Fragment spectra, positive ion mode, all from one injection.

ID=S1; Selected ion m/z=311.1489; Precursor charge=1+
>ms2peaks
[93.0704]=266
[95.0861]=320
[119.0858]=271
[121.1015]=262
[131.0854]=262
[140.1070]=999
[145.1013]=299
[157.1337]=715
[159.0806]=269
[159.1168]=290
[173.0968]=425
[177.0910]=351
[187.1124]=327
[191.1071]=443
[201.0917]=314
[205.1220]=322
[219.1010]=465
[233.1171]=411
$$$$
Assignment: Assigned ions: 233.1171 C14H17O3+, 191.1071 C12H15O2+, 173.0968 C12H13O+. Likely formula C16H22O6 ([M+H]+, ion C16H23O6+). (p = 0.78). Retention 6.5 min.

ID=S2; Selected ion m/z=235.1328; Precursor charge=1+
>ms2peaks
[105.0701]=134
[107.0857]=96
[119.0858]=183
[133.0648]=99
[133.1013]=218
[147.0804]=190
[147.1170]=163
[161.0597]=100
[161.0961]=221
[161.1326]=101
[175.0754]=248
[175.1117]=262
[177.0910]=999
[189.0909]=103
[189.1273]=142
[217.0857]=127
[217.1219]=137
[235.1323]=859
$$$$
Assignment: Main product ions: 177.0910 C11H13O2+, 175.1117 C12H15O+. Likely formula C14H18O3 ([M+H]+, ion C14H19O3+). (p = 0.75). Retention 6.4 min.

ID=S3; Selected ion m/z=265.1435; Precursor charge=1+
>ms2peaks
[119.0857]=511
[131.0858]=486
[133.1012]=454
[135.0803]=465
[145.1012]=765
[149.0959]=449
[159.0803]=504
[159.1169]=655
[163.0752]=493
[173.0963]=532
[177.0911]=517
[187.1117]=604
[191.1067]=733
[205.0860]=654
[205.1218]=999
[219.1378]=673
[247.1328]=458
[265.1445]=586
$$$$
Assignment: Composition C15H21O4+; not identified further. (p = 1.00). Retention 6.4 min.
Ranked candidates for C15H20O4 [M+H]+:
- CC(C(=O)O)=C1CCC2(C)CCC(=O)C(C)C2C1=O: 0.18
- none of these: 0.82

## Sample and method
Source given for the study: environmental samples
Mass spectrometer: Q Exactive HF
Study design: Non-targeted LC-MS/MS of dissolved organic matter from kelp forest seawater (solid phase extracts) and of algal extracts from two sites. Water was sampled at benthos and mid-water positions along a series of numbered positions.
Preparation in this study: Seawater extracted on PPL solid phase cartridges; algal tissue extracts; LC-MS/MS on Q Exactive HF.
Water position: Benthos
Setting: kelp forest site 1
Material: seawater dissolved organic matter
Extract: PPL solid phase extraction
Project: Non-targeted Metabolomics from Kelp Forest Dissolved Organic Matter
